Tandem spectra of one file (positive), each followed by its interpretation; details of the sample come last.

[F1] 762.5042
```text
79.054 108 C6H7+
81.070 201 C6H9+
83.086 149 C6H11+
89.060 105 C4H9O2+
93.070 102 C7H9+
95.086 70 C7H11+
97.101 491 C7H13+
107.086 180 C8H11+
109.101 139 C8H13+
121.101 75 C9H13+
125.096 859 C8H13O+
135.080 62 C9H11O+
151.112 75 C10H15O+
153.091 89 C9H13O2+
171.102 131 C9H15O3+
189.112 607 C9H17O4+
199.169 670 C12H23O2+
227.128 1000 C12H19O4+
245.138 69 C12H21O5+
277.217 86 C18H29O2+
381.227 74 C21H33O6+
397.221 325 C21H33O7+
399.238 219 C21H35O7+
415.233 291 C21H35O8+
421.261 95
439.266 113
569.334 202
591.356 119
```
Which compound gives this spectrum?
Likely formula C39H68O13 ([M+NH4]+, ion C39H72NO13+). RT 5.6 min.

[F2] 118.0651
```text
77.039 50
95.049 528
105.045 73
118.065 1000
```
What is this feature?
Best ion formula, uncertain: C8H8N+. RT 5.4 min.

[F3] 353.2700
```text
79.054 415 C6H7+
81.070 1000 C6H9+
83.086 108 C6H11+
91.054 175 C7H7+
93.070 740 C7H9+
95.086 856 C7H11+
97.065 109 C6H9O+
99.080 123 C6H11O+
105.070 239 C8H9+
107.086 587 C8H11+
109.101 456 C8H13+
117.070 152 C9H9+
119.086 219 C9H11+
121.101 587 C9H13+
123.117 124 C9H15+
131.086 340 C10H11+
133.101 158 C10H13+
135.117 446 C10H15+
145.101 334 C11H13+
147.117 209 C11H15+
149.132 354 C11H17+
159.117 274 C12H15+
161.132 217 C12H17+
163.148 243 C12H19+
173.133 283 C13H17+
187.148 258 C14H19+
243.212 395 C18H27+
261.222 830 C18H29O+
```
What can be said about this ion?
A weak lead: MG 18:3, C21H36O4, [M+H]+. RT 5.5 min.

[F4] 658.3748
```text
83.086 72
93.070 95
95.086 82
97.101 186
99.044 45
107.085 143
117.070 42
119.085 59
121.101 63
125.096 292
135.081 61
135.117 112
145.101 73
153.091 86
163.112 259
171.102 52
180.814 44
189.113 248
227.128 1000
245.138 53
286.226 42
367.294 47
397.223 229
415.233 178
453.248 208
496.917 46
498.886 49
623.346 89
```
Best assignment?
Low-mass fragments fit 171.102 C9H15O3+, 163.112 C11H15O+, 145.101 C11H13+, 135.117 C10H15+, 135.081 C9H11O+, 125.096 C8H13O+, 121.101 C9H13+, 119.085 C9H11+, 107.085 C8H11+, 97.101 C7H13+, 95.086 C7H11+, 93.070 C7H9+, 83.086 C6H11+. No formula scored well. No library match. RT 5.6 min.

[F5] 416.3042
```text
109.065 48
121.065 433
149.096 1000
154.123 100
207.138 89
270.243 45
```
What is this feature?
Low-mass fragments fit 154.123 C9H16NO+, 149.096 C10H13O+, 121.065 C8H9O+. Formula candidates: C21H43N3O3P+, score 0.15. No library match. RT 5.6 min.

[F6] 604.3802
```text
89.060 537 C4H9O2+
101.096 79 C6H13O+
133.086 193 C6H13O3+
145.122 65 C8H17O2+
151.097 245 C6H15O4+
207.159 552 C10H23O4+
219.077 1000 C11H11N2O3+
227.128 47 C12H19O4+
263.103 78 C13H15N2O4+
381.202 141
425.229 98
604.385 52 C29H54N3O10+ (precursor)
```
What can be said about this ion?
Best ion formula, uncertain: C29H54N3O10+. RT 5.7 min.
Possible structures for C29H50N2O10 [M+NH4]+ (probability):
CCCCOCCOCCOCCOC(=O)Nc1ccc(C)c(NC(=O)OCCOCCOCCOCCCC)c1 (in silico): 18%
other: 82%

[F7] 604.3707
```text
79.054 43 C6H7+
81.070 99 C6H9+
83.086 135 C6H11+
93.070 62 C7H9+
97.101 363 C7H13+
107.086 156 C8H11+
109.101 271 C8H13+
125.096 521 C8H13O+
135.081 111 C9H11O+
143.106 63 C8H15O2+
153.091 95 C9H13O2+
171.102 165 C9H15O3+
173.117 76 C9H17O3+
189.112 574 C9H17O4+
227.128 1000 C12H19O4+
245.140 68
381.229 133 C21H33O6+
397.223 286 C21H33O7+
399.237 524 C21H35O7+
415.231 190 C21H35O8+
551.321 123 C30H47O9+
569.331 269 C30H49O10+
```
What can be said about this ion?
Best ion formula, uncertain: C30H54NO11+. RT 5.5 min.

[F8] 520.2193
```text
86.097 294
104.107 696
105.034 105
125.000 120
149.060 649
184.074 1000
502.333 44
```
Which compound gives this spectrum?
Low-mass fragments fit 104.107 C5H14NO+, 86.097 C5H12N+. No formula scored well. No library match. RT 5.6 min.

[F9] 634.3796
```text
79.055 97 C6H7+
81.070 177 C6H9+
83.086 171 C6H11+
93.070 185 C7H9+
97.101 629 C7H13+
107.085 192 C8H11+
109.101 110 C8H13+
121.101 159 C9H13+
125.096 798 C8H13O+
131.086 79 C10H11+
135.080 176 C9H11O+
139.112 415 C9H15O+
153.091 269 C9H13O2+
171.101 155 C9H15O3+
189.113 544 C9H17O4+
203.127 378 C10H19O4+
227.128 1000 C12H19O4+
241.144 597 C13H21O4+
245.138 108 C12H21O5+
327.128 79 C12H23O10+
393.227 81
397.222 252 C21H33O7+
411.238 756 C22H35O7+
415.232 283 C21H35O8+
429.249 763 C22H37O8+
563.319 232
581.331 340 C31H49O10+
599.345 286
```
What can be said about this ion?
Best ion formula, uncertain: C31H56NO12+. RT 5.4 min.

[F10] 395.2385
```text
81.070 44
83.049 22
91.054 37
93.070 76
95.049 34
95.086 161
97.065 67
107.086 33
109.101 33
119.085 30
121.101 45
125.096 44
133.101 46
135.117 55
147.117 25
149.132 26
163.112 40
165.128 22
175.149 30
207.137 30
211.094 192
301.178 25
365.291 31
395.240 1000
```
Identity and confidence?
Low-mass fragments fit 165.128 C11H17O+, 163.112 C11H15O+, 149.132 C11H17+, 147.117 C11H15+, 135.117 C10H15+, 133.101 C10H13+, 121.101 C9H13+, 119.085 C9H11+, 109.101 C8H13+, 107.086 C8H11+, 97.065 C6H9O+, 95.086 C7H11+, 95.049 C6H7O+, 93.070 C7H9+, 91.054 C7H7+, 83.049 C5H7O+, 81.070 C6H9+. No formula scored well. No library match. RT 5.7 min.

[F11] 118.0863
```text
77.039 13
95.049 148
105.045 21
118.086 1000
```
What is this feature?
Best ion formula, uncertain: C5H12NO2+. RT 5.4 min.

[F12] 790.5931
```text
88.967 58
93.071 56 C7H9+
99.080 59 C6H11O+
104.064 47
104.137 49
115.076 144 C6H11O2+
117.091 1000 C6H13O2+
151.827 51
157.124 67
175.133 275 C9H19O3+
227.129 61 C12H19O4+
233.175 65 C12H25O4+
511.735 60
692.832 65
723.832 64
776.282 63
```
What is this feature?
Likely CC(O)COC(C)COC(C)COC(C)COC(C)COC(C)COC(C)COC(C)COC(C)COC(C)COC(C)COC(C)COC(C)CO (C39H80O14, [M+NH4]+). RT 5.8 min.
Possible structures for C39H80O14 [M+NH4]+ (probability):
CC(O)COC(C)COC(C)COC(C)COC(C)COC(C)COC(C)COC(C)COC(C)COC(C)COC(C)COC(C)COC(C)CO: 73%
other: 27%

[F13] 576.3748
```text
79.055 104 C6H7+
81.070 170 C6H9+
83.086 194 C6H11+
91.054 80 C7H7+
93.070 127 C7H9+
97.101 500 C7H13+
99.044 107 C5H7O2+
107.086 224 C8H11+
109.101 587 C8H13+
121.101 94 C9H13+
123.081 108 C8H11O+
125.096 1000 C8H13O+
135.081 116 C9H11O+
153.091 186 C9H13O2+
155.107 97 C9H15O2+
171.102 158 C9H15O3+
173.118 126 C9H17O3+
189.112 679 C9H17O4+
227.128 691 C12H19O4+
229.144 229 C12H21O4+
245.139 153 C12H21O5+
353.233 122 C20H33O5+
369.227 414 C20H33O6+
371.244 151 C20H35O6+
387.238 149 C20H35O7+
399.238 391 C21H35O7+
523.331 163
541.338 435 C29H49O9+
```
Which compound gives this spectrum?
Best ion formula, uncertain: C29H54NO10+. RT 5.5 min.

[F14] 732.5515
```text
81.070 41 C6H9+
99.081 57 C6H11O+
115.075 132 C6H11O2+
117.091 1000 C6H13O2+
175.133 429 C9H19O3+
227.127 47 C12H19O4+
233.175 119 C12H25O4+
291.216 45 C15H31O5+
```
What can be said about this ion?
Tentatively PPG (12), CC(O)COC(C)COC(C)COC(C)COC(C)COC(C)COC(C)COC(C)COC(C)COC(C)COC(C)COC(C)CO (C36H74O13, [M+NH4]+). RT 5.5 min.
Possible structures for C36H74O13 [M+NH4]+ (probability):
PPG (12), CC(O)COC(C)COC(C)COC(C)COC(C)COC(C)COC(C)COC(C)COC(C)COC(C)COC(C)COC(C)CO: 67%
OCCCOCCCOCCCOCCCOCCCOCCCOCCCOCCCOCCCOCCCOCCCOCCCO: 5%
other: 28%

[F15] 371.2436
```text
79.055 106 C6H7+
81.070 101 C6H9+
83.086 270 C6H11+
93.070 70 C7H9+
97.101 1000 C7H13+
107.086 272 C8H11+
109.101 267 C8H13+
111.081 49 C7H11O+
125.096 992 C8H13O+
127.112 453 C8H15O+
135.081 94 C9H11O+
153.091 61 C9H13O2+
171.102 113 C9H15O3+
189.112 550 C9H17O4+
227.128 219 C12H19O4+
371.243 837 C20H35O6+ (precursor)
```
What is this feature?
Likely formula C20H34O6 ([M+H]+, ion C20H35O6+). RT 5.5 min.

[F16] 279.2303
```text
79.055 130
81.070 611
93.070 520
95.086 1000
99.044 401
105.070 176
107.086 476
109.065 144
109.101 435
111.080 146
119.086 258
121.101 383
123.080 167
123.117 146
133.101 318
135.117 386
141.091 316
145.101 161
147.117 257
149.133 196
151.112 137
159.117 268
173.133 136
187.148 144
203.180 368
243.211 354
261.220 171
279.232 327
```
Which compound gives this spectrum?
Neutral losses: H2O to 261.220. Low-mass fragments fit 151.112 C10H15O+, 149.133 C11H17+, 147.117 C11H15+, 141.091 C8H13O2+, 135.117 C10H15+, 133.101 C10H13+, 123.117 C9H15+, 123.080 C8H11O+, 121.101 C9H13+, 119.086 C9H11+, 111.080 C7H11O+, 109.101 C8H13+, 109.065 C7H9O+, 107.086 C8H11+, 105.070 C8H9+, 99.044 C5H7O2+, 95.086 C7H11+, 93.070 C7H9+, 81.070 C6H9+, 79.055 C6H7+. No formula scored well. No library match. RT 5.5 min.

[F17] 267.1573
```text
79.054 50 C6H7+
81.070 156 C6H9+
83.050 45 C5H7O+
83.086 49 C6H11+
91.054 53 C7H7+
93.070 50 C7H9+
95.049 114 C6H7O+
95.086 138 C7H11+
97.065 52 C6H9O+
97.101 46 C7H13+
105.070 57 C8H9+
107.086 81 C8H11+
109.065 176 C7H9O+
109.101 89 C8H13+
113.060 49 C6H9O2+
119.086 112 C9H11+
121.101 66 C9H13+
123.080 105 C8H11O+
133.102 81 C10H13+
135.081 57 C9H11O+
137.059 58 C8H9O2+
203.179 79
207.175 69
209.117 131
221.190 77
239.201 634
249.185 74
267.157 1000 C13H24NaO4+ (precursor)
```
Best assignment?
Likely formula C13H24O4 ([M+Na]+, ion C13H24NaO4+). Another ion of the same compound would help confirm this. RT 5.6 min.

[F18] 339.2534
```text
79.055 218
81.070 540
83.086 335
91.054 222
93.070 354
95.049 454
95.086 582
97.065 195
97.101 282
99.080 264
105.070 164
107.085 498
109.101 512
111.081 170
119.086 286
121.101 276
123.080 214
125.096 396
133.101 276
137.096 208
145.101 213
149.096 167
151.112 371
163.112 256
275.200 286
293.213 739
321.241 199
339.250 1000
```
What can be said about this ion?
Neutral losses: C2H6O to 293.213. Low-mass fragments fit 163.112 C11H15O+, 151.112 C10H15O+, 149.096 C10H13O+, 137.096 C9H13O+, 133.101 C10H13+, 125.096 C8H13O+, 123.080 C8H11O+, 121.101 C9H13+, 119.086 C9H11+, 111.081 C7H11O+, 109.101 C8H13+, 107.085 C8H11+, 105.070 C8H9+, 99.080 C6H11O+, 97.101 C7H13+, 97.065 C6H9O+, 95.086 C7H11+, 95.049 C6H7O+, 93.070 C7H9+, 91.054 C7H7+, 83.086 C6H11+, 81.070 C6H9+, 79.055 C6H7+. No formula scored well. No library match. RT 5.6 min.

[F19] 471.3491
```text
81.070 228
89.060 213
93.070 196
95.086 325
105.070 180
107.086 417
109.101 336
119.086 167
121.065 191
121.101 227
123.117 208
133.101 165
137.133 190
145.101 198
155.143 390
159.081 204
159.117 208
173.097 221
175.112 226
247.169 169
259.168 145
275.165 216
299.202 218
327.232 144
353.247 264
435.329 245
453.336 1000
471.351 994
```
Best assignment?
Neutral losses: 2 H2O to 435.329. Formula candidates: C30H47O4+, score 0.81. If C30H47O4+: fragment formulas: 453.336 C30H45O3+, 353.247 C24H33O2+, 327.232 C22H31O2+, 299.202 C20H27O2+, 275.165 C17H23O3+, 247.169 C16H23O2+, 175.112 C12H15O+, 173.097 C12H13O+, 159.117 C12H15+, 159.081 C11H11O+, 155.143 C10H19O+, 145.101 C11H13+, 137.133 C10H17+, 133.101 C10H13+, 123.117 C9H15+, 121.101 C9H13+, 121.065 C8H9O+, 119.086 C9H11+, 109.101 C8H13+, 107.086 C8H11+, 105.070 C8H9+, 95.086 C7H11+, 93.070 C7H9+, 81.070 C6H9+. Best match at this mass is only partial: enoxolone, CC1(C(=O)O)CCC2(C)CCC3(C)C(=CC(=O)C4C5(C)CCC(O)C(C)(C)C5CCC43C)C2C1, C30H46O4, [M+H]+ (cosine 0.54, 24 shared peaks). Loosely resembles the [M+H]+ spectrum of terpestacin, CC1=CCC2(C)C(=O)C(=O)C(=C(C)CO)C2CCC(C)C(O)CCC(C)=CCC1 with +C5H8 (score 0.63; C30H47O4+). RT 5.5 min.

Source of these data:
Source given for the study: Homo sapiens
Mass spectrometer: Q Exactive
Preparation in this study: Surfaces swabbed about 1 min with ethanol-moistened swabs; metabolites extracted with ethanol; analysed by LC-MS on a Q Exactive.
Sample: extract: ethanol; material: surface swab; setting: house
Study: Homechem LCMS data
